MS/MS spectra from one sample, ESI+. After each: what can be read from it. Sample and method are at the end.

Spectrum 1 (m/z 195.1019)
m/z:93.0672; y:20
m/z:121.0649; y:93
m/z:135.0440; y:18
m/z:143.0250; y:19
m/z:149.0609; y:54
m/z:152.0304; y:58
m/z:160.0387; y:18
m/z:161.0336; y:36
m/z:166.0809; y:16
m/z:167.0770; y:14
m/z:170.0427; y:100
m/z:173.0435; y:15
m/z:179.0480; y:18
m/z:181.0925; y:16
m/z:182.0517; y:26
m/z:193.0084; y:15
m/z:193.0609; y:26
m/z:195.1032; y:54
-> Precursor loses C2H6O to 149.0609. Fragments with one fitting formula: 121.0649 C8H9O+. No formula scored well. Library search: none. Retention time: 346 s.

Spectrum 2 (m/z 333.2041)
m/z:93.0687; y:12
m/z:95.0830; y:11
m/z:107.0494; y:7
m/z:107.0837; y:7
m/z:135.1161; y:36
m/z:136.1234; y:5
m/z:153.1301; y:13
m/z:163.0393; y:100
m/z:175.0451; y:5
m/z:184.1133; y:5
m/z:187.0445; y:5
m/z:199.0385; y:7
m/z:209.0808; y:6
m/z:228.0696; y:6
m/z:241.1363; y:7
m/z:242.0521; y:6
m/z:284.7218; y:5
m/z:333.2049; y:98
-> Tentative composition C18H30NaO4+. Retention time: 347 s.

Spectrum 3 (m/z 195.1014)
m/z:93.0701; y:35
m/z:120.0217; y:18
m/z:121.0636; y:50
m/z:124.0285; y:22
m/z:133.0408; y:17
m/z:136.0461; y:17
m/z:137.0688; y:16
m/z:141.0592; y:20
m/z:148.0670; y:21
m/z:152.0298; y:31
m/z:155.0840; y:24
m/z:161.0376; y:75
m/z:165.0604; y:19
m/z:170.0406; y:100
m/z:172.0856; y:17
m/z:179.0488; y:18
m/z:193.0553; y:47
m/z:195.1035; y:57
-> Fragments with one fitting formula: 93.0701 C7H9+. No formula scored well. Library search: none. Retention time: 348 s.

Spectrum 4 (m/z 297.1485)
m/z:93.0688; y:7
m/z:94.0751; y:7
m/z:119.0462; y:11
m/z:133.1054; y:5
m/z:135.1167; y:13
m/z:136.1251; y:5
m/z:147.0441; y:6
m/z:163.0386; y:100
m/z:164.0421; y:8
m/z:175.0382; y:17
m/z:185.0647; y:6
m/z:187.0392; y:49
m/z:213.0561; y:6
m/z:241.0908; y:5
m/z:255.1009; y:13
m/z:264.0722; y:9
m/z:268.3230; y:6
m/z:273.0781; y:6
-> The ion is C19H21O3+. Class: Coumarins and derivatives. Retention time: 348 s.
Peak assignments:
  135.1167: C10H15+
  147.0441: C9H7O2+
  163.0386: C9H7O3+
  175.0382: C10H7O3+
  187.0392: C11H7O3+
  255.1009: C16H15O3+
Ranked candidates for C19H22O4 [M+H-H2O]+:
  Anisocoumarin h, CC(C)=CC(O)CC(C)=CCOc1ccc2ccc(=O)oc2c1: 20%
  7-(4-hydroxy-3,7-dimethylocta-2,6-dienoxy)chromen-2-one, CC(C)=CCC(O)C(C)=CCOc1ccc2ccc(=O)oc2c1: 6%
  C=C(C)C(O)CCC(C)=CCOc1ccc2ccc(=O)oc2c1: 6%
  CC(=CCOc1ccc2ccc(=O)oc2c1)CC=CC(C)(C)O: 4%
  not listed: 64%

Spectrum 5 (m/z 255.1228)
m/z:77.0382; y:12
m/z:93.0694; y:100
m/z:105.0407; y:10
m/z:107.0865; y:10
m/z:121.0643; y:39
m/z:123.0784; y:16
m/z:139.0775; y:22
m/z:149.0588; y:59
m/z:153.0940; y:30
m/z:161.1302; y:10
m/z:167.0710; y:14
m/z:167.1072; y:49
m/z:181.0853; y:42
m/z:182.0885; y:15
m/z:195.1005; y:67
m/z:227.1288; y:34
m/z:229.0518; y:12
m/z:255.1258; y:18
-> Tentative composition C13H19O5+. Retention time: 349 s.
Peak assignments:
  77.0382: C6H5+
  93.0694: C7H9+
  121.0643: C8H9O+
  149.0588: C9H9O2+
  167.0710: C9H11O3+
  167.1072: C10H15O2+
  181.0853: C10H13O3+
  195.1005: C11H15O3+
  227.1288: C12H19O4+
Ranked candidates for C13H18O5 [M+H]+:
  CCOC(=O)C(=O)C1C(=O)C(OC)=CCC1(C)C: 15%
  CCOC(=O)C12CCC=C1OC(C(=O)OC)C2C: 6%
  ethyl 4-acetyloxy-8-oxobicyclo[3.2.1]octane-1-carboxylate, CCOC(=O)C12CCC(OC(C)=O)C(CC1)C2=O: 5%
  CCCc1cc(C(=O)OC)c(CCC(=O)OC)o1: 4%
  not listed: 70%

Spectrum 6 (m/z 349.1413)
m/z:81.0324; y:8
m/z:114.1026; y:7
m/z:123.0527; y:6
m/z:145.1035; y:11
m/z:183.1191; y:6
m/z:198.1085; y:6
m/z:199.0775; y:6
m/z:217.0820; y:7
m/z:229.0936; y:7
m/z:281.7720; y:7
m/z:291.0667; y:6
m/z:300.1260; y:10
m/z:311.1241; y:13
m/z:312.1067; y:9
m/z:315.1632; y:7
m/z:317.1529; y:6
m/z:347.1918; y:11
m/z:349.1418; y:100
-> The ion is C20H22NaO4+. This ion alone may not settle the call. Retention time: 350 s.

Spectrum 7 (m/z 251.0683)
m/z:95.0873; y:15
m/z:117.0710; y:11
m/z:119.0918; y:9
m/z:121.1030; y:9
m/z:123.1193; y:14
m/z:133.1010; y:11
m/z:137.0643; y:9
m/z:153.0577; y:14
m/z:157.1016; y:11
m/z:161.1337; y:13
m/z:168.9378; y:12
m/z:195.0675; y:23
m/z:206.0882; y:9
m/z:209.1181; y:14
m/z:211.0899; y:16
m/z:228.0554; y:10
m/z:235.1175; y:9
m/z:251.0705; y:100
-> No formula scored well. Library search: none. Retention time: 350 s.

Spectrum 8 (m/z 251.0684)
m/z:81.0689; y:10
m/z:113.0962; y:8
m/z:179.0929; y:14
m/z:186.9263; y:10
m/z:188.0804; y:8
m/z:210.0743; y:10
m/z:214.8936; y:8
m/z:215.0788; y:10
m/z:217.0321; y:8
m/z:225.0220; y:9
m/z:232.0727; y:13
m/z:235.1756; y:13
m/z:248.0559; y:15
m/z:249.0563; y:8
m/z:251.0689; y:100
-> The ion is C14H12NaO3+. This ion alone may not settle the call. Retention time: 351 s.

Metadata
Species: Citrus sinensis
MS platform: maXis 4G
Preparation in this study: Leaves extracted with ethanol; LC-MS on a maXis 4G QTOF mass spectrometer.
Method: maXis 4G LC-MS
Material: leaf
Extract: ethanol
Data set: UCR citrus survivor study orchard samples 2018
